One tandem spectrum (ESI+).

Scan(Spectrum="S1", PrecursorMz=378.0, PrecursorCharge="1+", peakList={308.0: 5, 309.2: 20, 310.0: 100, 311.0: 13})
Tentative composition C15H17Cl3N3O2+. The selected precursor is its M+2 isotope peak. Elutes at 2070 s. CE 35.

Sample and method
Organism listed for the study: Lotus japonicus
Mass spectrometer: LTQ-FT (Thermo Fisher Scientific)
This injection: organism: Lotus japonicus; tissue: flower; ecotype: B-129
Title: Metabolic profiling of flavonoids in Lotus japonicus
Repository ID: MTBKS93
